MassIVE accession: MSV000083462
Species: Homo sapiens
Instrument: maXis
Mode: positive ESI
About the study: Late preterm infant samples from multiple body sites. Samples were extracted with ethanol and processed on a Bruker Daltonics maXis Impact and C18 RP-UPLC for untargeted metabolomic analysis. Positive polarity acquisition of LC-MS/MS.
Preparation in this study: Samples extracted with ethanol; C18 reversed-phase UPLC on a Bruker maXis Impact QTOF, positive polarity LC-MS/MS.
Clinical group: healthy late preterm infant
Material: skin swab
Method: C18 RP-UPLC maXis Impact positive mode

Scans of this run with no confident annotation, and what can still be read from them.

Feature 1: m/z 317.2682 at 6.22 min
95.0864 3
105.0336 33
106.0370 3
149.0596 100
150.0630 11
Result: C18H37O4+; most likely C18H36O4 as [M+H]+. No structure assigned.

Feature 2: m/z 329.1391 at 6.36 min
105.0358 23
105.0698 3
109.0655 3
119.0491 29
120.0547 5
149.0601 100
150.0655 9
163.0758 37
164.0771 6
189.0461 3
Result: [M+H]+ of C19H20O5; best candidate, uncertain: 2-(2-benzoyloxyethoxy)ethyl 4-methylbenzoate, Cc1ccc(C(=O)OCCOCCOC(=O)c2ccccc2)cc1. Class: Benzene and substituted derivatives. Estimated probability 0.61.
Chance of each structure for C19H20O5 [M+H]+: 0.61 2-(2-benzoyloxyethoxy)ethyl 4-methylbenzoate, Cc1ccc(C(=O)OCCOCCOC(=O)c2ccccc2)cc1; 0.39 not listed
Assigned peaks: m/z 163.0758 C10H11O2+; m/z 149.0601 C9H9O2+; m/z 119.0491 C8H7O+

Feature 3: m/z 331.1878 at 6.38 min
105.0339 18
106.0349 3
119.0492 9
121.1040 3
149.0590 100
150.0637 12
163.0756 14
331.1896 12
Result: [M+Na]+ of C18H28O4; best candidate, uncertain: 2-(2-heptoxyethoxy)ethyl benzoate, CCCCCCCOCCOCCOC(=O)c1ccccc1. This scan alone may not settle the call. Estimated probability 0.53.
Chance of each structure for C18H28O4 [M+Na]+: 0.53 2-(2-heptoxyethoxy)ethyl benzoate, CCCCCCCOCCOCCOC(=O)c1ccccc1; 0.47 not listed
Assigned peaks: m/z 331.1896 C18H28NaO4+ precursor; m/z 163.0756 C10H11O2+; m/z 119.0492 C8H7O+; m/z 105.0339 C7H5O+

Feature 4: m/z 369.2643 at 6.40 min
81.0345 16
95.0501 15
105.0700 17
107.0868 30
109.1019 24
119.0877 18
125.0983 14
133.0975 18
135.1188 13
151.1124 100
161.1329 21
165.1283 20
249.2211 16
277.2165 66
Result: Probably MG 18:3;O, C21H36O5, as [M+H]+. Estimated probability 0.73.
Assigned peaks: m/z 277.2165 C18H29O2+ loss of C3H8O3; m/z 249.2211 C17H29O+; m/z 165.1283 C11H17O+; m/z 161.1329 C12H17+; m/z 151.1124 C10H15O+; m/z 135.1188 C10H15+; m/z 109.1019 C8H13+; m/z 107.0868 C8H11+; m/z 105.0700 C8H9+; m/z 95.0501 C6H7O+; m/z 81.0345 C5H5O+

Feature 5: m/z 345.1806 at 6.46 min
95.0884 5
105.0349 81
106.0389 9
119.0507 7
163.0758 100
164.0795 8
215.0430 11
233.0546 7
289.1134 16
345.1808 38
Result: C15H31NaO5P+; most likely C15H31O5P as [M+Na]+. No structure assigned. This scan alone may not settle the call. Estimated probability 0.73.
Chance of each structure for C15H31O5P [M+Na]+: 0.33 butyl 3-dibutoxyphosphorylpropanoate, CCCCOC(=O)CCP(=O)(OCCCC)OCCCC; 0.05 butyl 2-dibutoxyphosphorylpropanoate, CCCCOC(=O)C(C)P(=O)(OCCCC)OCCCC; 0.62 not listed
Assigned peaks: m/z 345.1808 C15H31NaO5P+ precursor; m/z 233.0546 C7H15NaO5P+; m/z 215.0430 C7H13NaO4P+; m/z 163.0758 C10H11O2+; m/z 119.0507 C8H7O+; m/z 105.0349 C7H5O+

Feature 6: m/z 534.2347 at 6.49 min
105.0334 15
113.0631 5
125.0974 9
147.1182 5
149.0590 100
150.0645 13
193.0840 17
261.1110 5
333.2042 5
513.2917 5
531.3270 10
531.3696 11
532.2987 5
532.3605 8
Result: C27H36NO10+; most likely C27H32O10 as [M+NH4]+. No structure assigned. Estimated probability 0.89.
Chance of each structure for C27H32O10 [M+NH4]+: 0.17 O=C(CCCC(=O)OCCOCCOC(=O)c1ccccc1)OCCOCCOC(=O)c1ccccc1 (in silico); 0.03 CC(CC(=O)OCCOCCOC(=O)c1ccccc1)C(=O)OCCOCCOC(=O)c1ccccc1 (in silico); 0.80 not listed
Assigned peaks: m/z 333.2042 C20H29O4+; m/z 261.1110 C15H17O4+; m/z 149.0590 C9H9O2+; m/z 147.1182 C11H15+; m/z 125.0974 C8H13O+; m/z 105.0334 C7H5O+

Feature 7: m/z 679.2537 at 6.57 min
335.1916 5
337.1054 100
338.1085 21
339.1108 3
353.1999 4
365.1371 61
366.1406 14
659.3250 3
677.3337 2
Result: Ion formula probably C38H40NaO10+. This ion alone may not settle the call. Estimated probability 0.66.
Assigned peaks: m/z 353.1999 C19H29O6+

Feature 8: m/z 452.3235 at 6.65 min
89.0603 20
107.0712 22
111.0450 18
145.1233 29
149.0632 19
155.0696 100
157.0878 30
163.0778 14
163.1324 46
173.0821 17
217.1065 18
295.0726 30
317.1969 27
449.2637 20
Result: [M+NH4]+ of C22H42O8; best candidate, uncertain: Bis[2-(2-butoxyethoxy)ethyl] hexandioate, CCCCOCCOCCOC(=O)CCCCC(=O)OCCOCCOCCCC. Estimated probability 0.65.
Chance of each structure for C22H42O8 [M+NH4]+: 0.65 Bis[2-(2-butoxyethoxy)ethyl] hexandioate, CCCCOCCOCCOC(=O)CCCCC(=O)OCCOCCOCCCC; 0.05 bis[2-[2-(2-methylpropoxy)ethoxy]ethyl] hexanedioate, CC(C)COCCOCCOC(=O)CCCCC(=O)OCCOCCOCC(C)C; 0.30 not listed
Assigned peaks: m/z 217.1065 C10H17O5+; m/z 173.0821 C8H13O4+; m/z 163.1324 C8H19O3+; m/z 157.0878 C8H13O3+; m/z 155.0696 C8H11O3+; m/z 145.1233 C8H17O2+; m/z 111.0450 C6H7O2+; m/z 107.0712 C4H11O3+; m/z 89.0603 C4H9O2+

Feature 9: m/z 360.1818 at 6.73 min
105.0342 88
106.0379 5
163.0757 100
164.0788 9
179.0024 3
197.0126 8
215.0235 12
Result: [M+NH4]+ of C20H22O5; best candidate, uncertain: Di(propylene glycol) dibenzoate, CC(COCC(C)OC(=O)c1ccccc1)OC(=O)c1ccccc1. Class: Benzene and substituted derivatives. Estimated probability 0.62.
Chance of each structure for C20H22O5 [M+NH4]+: 0.62 Di(propylene glycol) dibenzoate, CC(COCC(C)OC(=O)c1ccccc1)OC(=O)c1ccccc1; 0.14 2-(2-benzoyloxypropoxy)propyl benzoate, CC(COC(=O)c1ccccc1)OCC(C)OC(=O)c1ccccc1; 0.06 2-(1-benzoyloxypropan-2-yloxy)propyl benzoate, CC(COC(=O)c1ccccc1)OC(C)COC(=O)c1ccccc1; 0.04 3-(3-benzoyloxypropoxy)propyl benzoate, O=C(OCCCOCCCOC(=O)c1ccccc1)c1ccccc1; 0.14 not listed
Assigned peaks: m/z 163.0757 C10H11O2+; m/z 105.0342 C7H5O+

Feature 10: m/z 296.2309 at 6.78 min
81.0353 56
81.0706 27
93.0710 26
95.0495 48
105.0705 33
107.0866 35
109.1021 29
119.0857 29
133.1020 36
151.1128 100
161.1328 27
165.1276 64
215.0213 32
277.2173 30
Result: Tentatively the lipid FA 18:3;O (C18H30O3, [M+H]+). The selected precursor is its M+1 isotope peak. Estimated probability 0.66.

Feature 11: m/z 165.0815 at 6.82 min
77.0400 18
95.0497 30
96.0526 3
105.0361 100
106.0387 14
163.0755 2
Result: Ion formula probably C10H11O2+. The selected precursor is its M+2 isotope peak.

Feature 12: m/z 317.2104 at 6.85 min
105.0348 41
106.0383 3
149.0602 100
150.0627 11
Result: Tentatively the lipid FA 18:3;O (C18H30O3, [M+Na]+). This ion alone may not settle the call. Estimated probability 0.61.
Assigned peaks: m/z 149.0602 C9H9O2+; m/z 105.0348 C7H5O+

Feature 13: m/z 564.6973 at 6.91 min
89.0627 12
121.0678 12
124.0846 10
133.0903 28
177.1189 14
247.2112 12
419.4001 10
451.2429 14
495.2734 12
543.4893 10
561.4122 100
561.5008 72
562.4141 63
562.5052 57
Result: No confident formula. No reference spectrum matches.

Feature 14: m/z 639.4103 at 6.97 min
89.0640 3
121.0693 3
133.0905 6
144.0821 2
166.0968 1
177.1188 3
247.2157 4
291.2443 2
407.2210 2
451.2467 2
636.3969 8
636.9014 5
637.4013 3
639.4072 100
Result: Ion formula probably C33H60NaO10+. This scan alone may not settle the call.

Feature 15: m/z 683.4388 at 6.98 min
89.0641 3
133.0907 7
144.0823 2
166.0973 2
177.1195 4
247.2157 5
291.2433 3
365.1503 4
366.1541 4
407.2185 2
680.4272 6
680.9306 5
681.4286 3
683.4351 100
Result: Ion formula probably C35H64NaO11+. This scan alone may not settle the call.

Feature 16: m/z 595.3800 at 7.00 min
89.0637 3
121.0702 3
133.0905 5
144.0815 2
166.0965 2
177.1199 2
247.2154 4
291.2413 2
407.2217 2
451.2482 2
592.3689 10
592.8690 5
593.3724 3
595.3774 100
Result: Ion formula probably C31H56NaO9+. This scan alone may not settle the call.

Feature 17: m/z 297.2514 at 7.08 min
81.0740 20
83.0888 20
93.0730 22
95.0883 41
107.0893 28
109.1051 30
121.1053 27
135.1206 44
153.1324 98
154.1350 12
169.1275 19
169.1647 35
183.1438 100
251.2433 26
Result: No confident formula. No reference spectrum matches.

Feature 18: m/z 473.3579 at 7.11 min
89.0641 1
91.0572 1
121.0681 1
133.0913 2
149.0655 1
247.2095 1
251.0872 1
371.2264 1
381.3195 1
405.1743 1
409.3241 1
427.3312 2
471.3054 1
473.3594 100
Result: Ion formula probably C30H49O4+. This scan alone may not settle the call.

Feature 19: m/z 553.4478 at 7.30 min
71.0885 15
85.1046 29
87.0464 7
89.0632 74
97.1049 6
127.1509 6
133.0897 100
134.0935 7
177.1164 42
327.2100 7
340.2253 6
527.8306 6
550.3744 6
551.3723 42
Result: Ion formula probably C28H61N2O8+. This ion alone may not settle the call. Much of the strong signal is not assigned to this ion.

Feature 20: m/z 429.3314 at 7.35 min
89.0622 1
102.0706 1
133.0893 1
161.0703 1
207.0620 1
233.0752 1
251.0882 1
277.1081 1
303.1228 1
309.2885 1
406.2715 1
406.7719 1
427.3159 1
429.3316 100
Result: Ion formula probably C23H45N2O5+. This ion alone may not settle the call.

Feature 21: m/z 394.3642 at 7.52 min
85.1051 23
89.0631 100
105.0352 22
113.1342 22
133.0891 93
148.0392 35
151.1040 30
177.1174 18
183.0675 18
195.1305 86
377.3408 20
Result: Mass differences fit NH3 to 377.3408. Small ions: 113.1342 C8H17+. No confident formula. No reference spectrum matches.

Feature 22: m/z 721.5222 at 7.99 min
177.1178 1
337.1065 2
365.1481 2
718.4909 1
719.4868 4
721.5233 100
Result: Ion formula probably C40H74NaO9+. This ion alone may not settle the call.

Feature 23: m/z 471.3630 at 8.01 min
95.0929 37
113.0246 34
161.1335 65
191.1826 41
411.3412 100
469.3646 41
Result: Ion formula probably C29H47N2O3+. This scan alone may not settle the call. Estimated probability 0.80.
Assigned peaks: m/z 411.3412 C27H43N2O+ loss of C2H4O2; m/z 161.1335 C12H17+; m/z 113.0246 C5H5O3+

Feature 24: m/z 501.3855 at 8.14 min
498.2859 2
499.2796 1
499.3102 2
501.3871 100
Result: Ion formula probably C30H54NaO4+. This ion alone may not settle the call.

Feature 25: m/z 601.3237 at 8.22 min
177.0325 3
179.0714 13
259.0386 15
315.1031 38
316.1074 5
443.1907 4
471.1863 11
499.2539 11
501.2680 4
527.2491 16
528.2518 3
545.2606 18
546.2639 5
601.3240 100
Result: Mass differences fit C4H8 to 545.2606. Ranked ion formulas (unconfirmed): C30H49O12+ (94% of fragment height). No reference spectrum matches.

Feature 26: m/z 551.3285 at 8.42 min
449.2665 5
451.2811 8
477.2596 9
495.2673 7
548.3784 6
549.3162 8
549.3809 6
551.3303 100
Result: C33H44FN2O4+; most likely C33H43FN2O4 as [M+H]+. No structure assigned. This scan alone may not settle the call. Estimated probability 0.71.
Chance of each structure for C33H43FN2O4 [M+H]+: 0.27 Cc1nc2c(cc(C3CCC(C)(C)CC3)n2C)c(-c2cc(F)c3c(c2C)CCCO3)c1C(OC(C)(C)C)C(=O)O; 0.73 not listed
Assigned peaks: m/z 551.3303 C33H44FN2O4+ precursor; m/z 495.2673 C29H36FN2O4+ loss of C4H8; m/z 477.2596 C29H34FN2O3+ loss of C4H10O; m/z 449.2665 C29H37O4+

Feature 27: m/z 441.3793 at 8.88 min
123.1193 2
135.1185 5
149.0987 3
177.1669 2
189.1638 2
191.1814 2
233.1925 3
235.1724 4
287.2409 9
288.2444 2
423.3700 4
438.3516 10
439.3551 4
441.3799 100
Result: Mass differences fit H2O to 423.3700. Small ions: 135.1185 C10H15+. No confident formula. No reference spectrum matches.

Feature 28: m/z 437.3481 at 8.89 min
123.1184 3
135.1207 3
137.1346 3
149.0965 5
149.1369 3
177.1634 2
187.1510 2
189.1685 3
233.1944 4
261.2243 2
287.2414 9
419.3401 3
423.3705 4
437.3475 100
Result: Mass differences fit H2O to 419.3401. Small ions: 137.1346 C10H17+, 123.1184 C9H15+. No confident formula. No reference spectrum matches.

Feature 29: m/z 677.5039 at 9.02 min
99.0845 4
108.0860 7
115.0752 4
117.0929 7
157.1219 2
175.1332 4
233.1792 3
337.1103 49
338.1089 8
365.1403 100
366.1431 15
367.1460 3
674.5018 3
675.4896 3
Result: Ion formula probably C37H70N2NaO7+. This scan alone may not settle the call.
